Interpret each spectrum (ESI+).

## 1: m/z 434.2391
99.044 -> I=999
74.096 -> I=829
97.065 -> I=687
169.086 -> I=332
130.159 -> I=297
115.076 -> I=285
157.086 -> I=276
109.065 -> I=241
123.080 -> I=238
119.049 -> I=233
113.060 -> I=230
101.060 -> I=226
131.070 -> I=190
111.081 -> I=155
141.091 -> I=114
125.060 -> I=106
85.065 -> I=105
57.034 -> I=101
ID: Tentative composition C20H36NO9+. Estimated probability 0.62. RT = 5.5 min.
Assigned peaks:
- 169.086 = C9H13O3+
- 157.086 = C8H13O3+
- 141.091 = C8H13O2+
- 131.070 = C6H11O3+
- 125.060 = C7H9O2+
- 123.080 = C8H11O+
- 119.049 = C8H7O+
- 115.076 = C6H11O2+
- 113.060 = C6H9O2+
- 111.081 = C7H11O+
- 109.065 = C7H9O+
- 101.060 = C5H9O2+
- 99.044 = C5H7O2+
- 97.065 = C6H9O+
- 85.065 = C5H9O+
- 57.034 = C3H5O+

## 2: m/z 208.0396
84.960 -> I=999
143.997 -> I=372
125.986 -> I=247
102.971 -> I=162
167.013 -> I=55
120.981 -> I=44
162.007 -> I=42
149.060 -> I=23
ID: Likely calcium adduct ion: CaC7H10N3O2+. Estimated probability 0.80. RT = 5.4 min

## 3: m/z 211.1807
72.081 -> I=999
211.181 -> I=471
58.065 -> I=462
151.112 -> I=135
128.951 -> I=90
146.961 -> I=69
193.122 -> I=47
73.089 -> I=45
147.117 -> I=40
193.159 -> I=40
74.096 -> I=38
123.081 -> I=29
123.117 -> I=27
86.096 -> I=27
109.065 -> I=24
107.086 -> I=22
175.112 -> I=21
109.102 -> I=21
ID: Tentative composition C12H23N2O+. Estimated probability 0.74. RT = 5.4 min.
Assigned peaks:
- 211.181 = C12H23N2O+ precursor
- 151.112 = C10H15O+ (loss of C2H8N2)
- 147.117 = C11H15+ (loss of CH8N2O)
- 72.081 = C4H10N+
- 58.065 = C3H8N+

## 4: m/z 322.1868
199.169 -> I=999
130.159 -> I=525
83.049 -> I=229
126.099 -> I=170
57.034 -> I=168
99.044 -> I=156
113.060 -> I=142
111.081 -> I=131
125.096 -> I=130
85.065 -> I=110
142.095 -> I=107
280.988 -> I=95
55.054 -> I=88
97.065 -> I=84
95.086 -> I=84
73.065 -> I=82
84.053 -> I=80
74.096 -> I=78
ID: Tentative composition C14H28NO7+. Estimated probability 0.88. RT = 5.5 min.
Assigned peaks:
- 199.169 = C12H23O2+
- 125.096 = C8H13O+
- 113.060 = C6H9O2+
- 111.081 = C7H11O+
- 99.044 = C5H7O2+
- 97.065 = C6H9O+
- 95.086 = C7H11+
- 85.065 = C5H9O+
- 83.049 = C5H7O+
- 73.065 = C4H9O+
- 57.034 = C3H5O+
- 55.054 = C4H7+

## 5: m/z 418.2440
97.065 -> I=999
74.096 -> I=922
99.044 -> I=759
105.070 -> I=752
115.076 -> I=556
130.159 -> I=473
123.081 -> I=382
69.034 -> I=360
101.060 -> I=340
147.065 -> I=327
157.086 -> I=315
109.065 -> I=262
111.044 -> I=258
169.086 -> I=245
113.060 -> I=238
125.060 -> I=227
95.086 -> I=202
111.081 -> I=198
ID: Tentative composition C20H36NO8+. Estimated probability 0.80. RT = 5.5 min.
Assigned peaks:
- 169.086 = C9H13O3+
- 157.086 = C8H13O3+
- 147.065 = C6H11O4+
- 125.060 = C7H9O2+
- 123.081 = C8H11O+
- 115.076 = C6H11O2+
- 113.060 = C6H9O2+
- 111.081 = C7H11O+
- 111.044 = C6H7O2+
- 109.065 = C7H9O+
- 105.070 = C8H9+
- 101.060 = C5H9O2+
- 99.044 = C5H7O2+
- 97.065 = C6H9O+
- 95.086 = C7H11+
- 69.034 = C4H5O+

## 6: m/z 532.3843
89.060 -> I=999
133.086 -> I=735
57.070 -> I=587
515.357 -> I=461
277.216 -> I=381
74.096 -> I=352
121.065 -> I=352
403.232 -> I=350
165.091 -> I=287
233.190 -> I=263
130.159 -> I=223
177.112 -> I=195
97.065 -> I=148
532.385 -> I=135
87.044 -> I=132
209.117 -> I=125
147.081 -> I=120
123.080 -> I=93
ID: Tentative composition C28H54NO8+. Estimated probability 0.83. RT = 5.3 min.
Assigned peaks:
- 532.385 = C28H54NO8+ precursor
- 515.357 = C28H51O8+ (loss of NH3)
- 403.232 = C20H35O8+
- 277.216 = C18H29O2+
- 233.190 = C16H25O+
- 209.117 = C12H17O3+
- 165.091 = C10H13O2+
- 147.081 = C10H11O+
- 123.080 = C8H11O+
- 121.065 = C8H9O+
- 97.065 = C6H9O+
- 87.044 = C4H7O2+
- 57.070 = C4H9+

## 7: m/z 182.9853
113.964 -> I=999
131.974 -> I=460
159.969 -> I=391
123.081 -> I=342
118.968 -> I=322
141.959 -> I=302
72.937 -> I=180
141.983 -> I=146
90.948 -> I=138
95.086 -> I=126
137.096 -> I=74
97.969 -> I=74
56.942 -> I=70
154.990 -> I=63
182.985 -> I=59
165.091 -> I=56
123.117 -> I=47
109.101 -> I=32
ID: Reads as inorganic or metal-containing ion. Estimated probability 0.80. RT = 5.4 min

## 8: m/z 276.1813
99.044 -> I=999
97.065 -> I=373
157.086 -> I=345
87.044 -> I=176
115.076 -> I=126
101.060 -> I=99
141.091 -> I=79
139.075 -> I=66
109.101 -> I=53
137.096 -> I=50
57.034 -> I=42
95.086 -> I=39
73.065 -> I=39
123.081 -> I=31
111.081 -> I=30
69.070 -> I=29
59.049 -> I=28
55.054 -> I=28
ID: Ion C13H26NO5+, likely [M+NH4]+ of C13H22O5; structure open. Estimated probability 0.89. RT = 5.4 min.
Assigned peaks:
- 157.086 = C8H13O3+
- 141.091 = C8H13O2+
- 139.075 = C8H11O2+
- 137.096 = C9H13O+
- 115.076 = C6H11O2+
- 109.101 = C8H13+
- 101.060 = C5H9O2+
- 99.044 = C5H7O2+
- 97.065 = C6H9O+
- 87.044 = C4H7O2+
- 57.034 = C3H5O+

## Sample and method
Study organism: Cyanobacteria
Instrument: Q Exactive
Preparation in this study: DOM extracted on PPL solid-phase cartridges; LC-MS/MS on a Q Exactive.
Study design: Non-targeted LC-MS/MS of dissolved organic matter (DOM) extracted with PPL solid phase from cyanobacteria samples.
Extract: PPL solid phase extraction
Material: dissolved organic matter PPL extract
Project: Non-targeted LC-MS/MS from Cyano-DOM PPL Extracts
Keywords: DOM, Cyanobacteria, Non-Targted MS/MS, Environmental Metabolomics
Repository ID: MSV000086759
